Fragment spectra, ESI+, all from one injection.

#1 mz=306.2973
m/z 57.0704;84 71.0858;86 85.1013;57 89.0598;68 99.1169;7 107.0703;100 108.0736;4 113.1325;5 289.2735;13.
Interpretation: Fragments with one fitting formula: 99.1169 C7H15+, 89.0598 C4H9O2+, 85.1013 C6H13+, 71.0858 C5H11+, 57.0704 C4H9+. Formula: undetermined. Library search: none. Eluted at 4.8 min.

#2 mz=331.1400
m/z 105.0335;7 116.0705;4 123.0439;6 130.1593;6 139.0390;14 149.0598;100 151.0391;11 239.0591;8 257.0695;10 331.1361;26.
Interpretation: Ion formula probably C15H23O8+. (p = 0.66). Eluted at 1.5 min.
Fragment ions: 105.0335 C7H5O+; 123.0439 C7H7O2+; 139.0390 C7H7O3+ (loss of C8H16O5); 149.0598 C9H9O2+ (loss of C6H14O6); 151.0391 C8H7O3+ (loss of C7H16O5); 331.1361 C15H23O8+ (precursor)
Chance of each structure for C15H22O8 [M+H]+: O=C(OCCOCC(O)C(O)C(O)C(O)CO)c1ccccc1 (in silico): 0.15; none of these: 0.85

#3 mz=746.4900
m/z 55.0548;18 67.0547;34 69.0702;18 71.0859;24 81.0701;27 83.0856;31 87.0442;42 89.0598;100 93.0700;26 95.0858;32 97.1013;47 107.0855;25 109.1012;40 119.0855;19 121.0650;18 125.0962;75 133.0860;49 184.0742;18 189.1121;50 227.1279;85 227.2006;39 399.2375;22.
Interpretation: Fragments with one fitting formula: 119.0855 C9H11+, 109.1012 C8H13+, 107.0855 C8H11+, 97.1013 C7H13+, 95.0858 C7H11+, 93.0700 C7H9+, 89.0598 C4H9O2+, 87.0442 C4H7O2+, 83.0856 C6H11+, 81.0701 C6H9+, 71.0859 C5H11+, 69.0702 C5H9+, 67.0547 C5H7+, 55.0548 C4H7+. Candidate ion formulas, none certain: C35H72NO15+, score 0.08. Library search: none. Eluted at 4.1 min.

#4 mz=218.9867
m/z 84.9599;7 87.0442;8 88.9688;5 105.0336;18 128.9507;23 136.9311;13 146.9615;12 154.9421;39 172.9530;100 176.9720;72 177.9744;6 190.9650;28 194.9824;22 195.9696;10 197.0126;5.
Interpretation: Likely inorganic or metal-containing ion. (p = 0.80). Eluted at 7.9 min.

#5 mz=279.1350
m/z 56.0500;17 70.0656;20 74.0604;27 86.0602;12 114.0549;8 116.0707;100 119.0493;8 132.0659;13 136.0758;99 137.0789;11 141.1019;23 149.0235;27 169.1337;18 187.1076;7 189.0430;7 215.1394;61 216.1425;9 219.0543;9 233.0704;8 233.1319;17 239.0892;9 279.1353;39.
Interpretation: Tentatively tyrosyl-proline, NC(Cc1ccc(O)cc1)C(=O)N1CCCC1C(=O)O or a related isomer (C14H18N2O4, [M+H]+). (p = 0.65). Eluted at 0.7 min.
Fragment ions: 56.0500 C3H6N+; 70.0656 C4H8N+; 74.0604 C3H8NO+; 86.0602 C4H8NO+ (loss of C10H11NO3); 114.0549 C5H8NO2+ (loss of C9H11NO2); 116.0707 C5H10NO2+ (loss of C9H9NO2); 119.0493 C8H7O+ (loss of C6H12N2O3); 132.0659 C5H10NO3+ (loss of C9H9NO); 136.0758 C8H10NO+ (loss of C6H9NO3); 141.1019 C7H13N2O+ (loss of C7H6O3); 149.0235 C8H5O3+ (loss of C6H14N2O); 187.1076 C8H15N2O3+ (loss of C6H4O); 279.1353 C14H19N2O4+ (precursor)
Chance of each structure for C14H18N2O4 [M+H]+: tyrosyl-proline, NC(Cc1ccc(O)cc1)C(=O)N1CCCC1C(=O)O: 0.65; none of these: 0.35

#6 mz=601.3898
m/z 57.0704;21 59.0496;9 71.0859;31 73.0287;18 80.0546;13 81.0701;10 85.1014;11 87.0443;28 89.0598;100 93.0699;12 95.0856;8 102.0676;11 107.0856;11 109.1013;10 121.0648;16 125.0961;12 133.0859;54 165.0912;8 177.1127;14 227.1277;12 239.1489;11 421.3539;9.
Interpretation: Fragments with one fitting formula: 109.1013 C8H13+, 107.0856 C8H11+, 95.0856 C7H11+, 93.0699 C7H9+, 89.0598 C4H9O2+, 87.0443 C4H7O2+, 85.1014 C6H13+, 81.0701 C6H9+, 73.0287 C3H5O2+, 71.0859 C5H11+, 59.0496 C3H7O+, 57.0704 C4H9+. Formula: undetermined. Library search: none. Eluted at 4.1 min.

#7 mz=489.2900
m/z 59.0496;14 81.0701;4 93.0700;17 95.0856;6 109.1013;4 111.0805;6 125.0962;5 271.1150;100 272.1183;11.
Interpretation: Fragments with one fitting formula: 95.0856 C7H11+, 93.0700 C7H9+, 59.0496 C3H7O+. Formula: undetermined. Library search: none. Eluted at 4.0 min.

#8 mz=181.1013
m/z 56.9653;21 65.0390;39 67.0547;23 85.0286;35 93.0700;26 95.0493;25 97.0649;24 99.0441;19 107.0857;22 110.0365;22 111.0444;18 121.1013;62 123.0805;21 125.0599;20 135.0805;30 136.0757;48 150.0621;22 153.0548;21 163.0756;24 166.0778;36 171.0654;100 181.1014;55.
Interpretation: Ion formula probably C14H13+. Another ion of the same compound would help confirm this. Eluted at 2.1 min.

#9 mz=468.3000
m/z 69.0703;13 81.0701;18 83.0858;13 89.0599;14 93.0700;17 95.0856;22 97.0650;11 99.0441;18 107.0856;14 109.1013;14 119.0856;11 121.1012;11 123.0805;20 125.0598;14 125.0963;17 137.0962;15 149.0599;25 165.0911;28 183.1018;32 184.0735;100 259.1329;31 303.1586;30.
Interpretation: Fragments with one fitting formula: 121.1012 C9H13+, 119.0856 C9H11+, 109.1013 C8H13+, 107.0856 C8H11+, 95.0856 C7H11+, 93.0700 C7H9+, 89.0599 C4H9O2+, 83.0858 C6H11+, 81.0701 C6H9+, 69.0703 C5H9+. Formula: undetermined. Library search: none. Eluted at 3.6 min.

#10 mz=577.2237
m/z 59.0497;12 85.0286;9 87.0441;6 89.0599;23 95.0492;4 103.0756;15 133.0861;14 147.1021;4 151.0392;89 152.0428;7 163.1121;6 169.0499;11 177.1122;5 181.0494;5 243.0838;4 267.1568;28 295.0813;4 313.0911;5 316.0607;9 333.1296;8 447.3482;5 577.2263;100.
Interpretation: C27H38NaO12+; most likely C27H38O12 as [M+Na]+. No structure assigned. This scan alone may not settle the call. (p = 0.91). Eluted at 2.2 min.
Fragment ions: 59.0497 C3H7O+; 85.0286 C4H5O2+; 87.0441 C4H7O2+; 89.0599 C4H9O2+; 95.0492 C6H7O+; 103.0756 C5H11O2+; 133.0861 C6H13O3+; 147.1021 C7H15O3+; 151.0392 C8H7O3+; 163.1121 C11H15O+; 169.0499 C8H9O4+; 177.1122 C8H17O4+; 181.0494 C9H9O4+; 243.0838 C9H16NaO6+; 267.1568 C13H24NaO4+; 295.0813 C14H15O7+; 333.1296 C16H22NaO6+; 577.2263 C27H38NaO12+ (precursor)
Chance of each structure for C27H38O12 [M+Na]+: Ssioriside, COc1cc(CC(CO)C(COC2OCC(O)C(O)C2O)Cc2cc(OC)c(O)c(OC)c2)cc(OC)c1O: 0.34; none of these: 0.66

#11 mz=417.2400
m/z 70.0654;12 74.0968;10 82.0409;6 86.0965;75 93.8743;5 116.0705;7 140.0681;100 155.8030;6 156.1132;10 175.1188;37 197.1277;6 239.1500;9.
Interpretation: Fragments with one fitting formula: 116.0705 C5H10NO2+, 86.0965 C5H12N+, 74.0968 C4H12N+, 70.0654 C4H8N+. Formula: undetermined. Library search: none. Eluted at 0.9 min.

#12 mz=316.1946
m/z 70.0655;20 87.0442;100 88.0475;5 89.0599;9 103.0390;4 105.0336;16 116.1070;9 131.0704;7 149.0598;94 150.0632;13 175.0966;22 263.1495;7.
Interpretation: Ion formula probably C16H30NO3S+. The call may need more than this one scan. (p = 0.56). Eluted at 1.5 min.
Fragment ions: 70.0655 C4H8N+; 87.0442 C4H7O2+; 103.0390 C4H7O3+; 105.0336 C7H5O+; 116.1070 C6H14NO+; 131.0704 C6H11O3+ (loss of C10H19NS); 149.0598 C9H9O2+ (loss of C7H21NOS)

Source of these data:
Species: Homo sapiens
Acquired on: Q Exactive
Extract: ethanol-water (9:1)
Method: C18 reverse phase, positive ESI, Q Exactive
Material: oral cavity swab
Time: day 4
MassIVE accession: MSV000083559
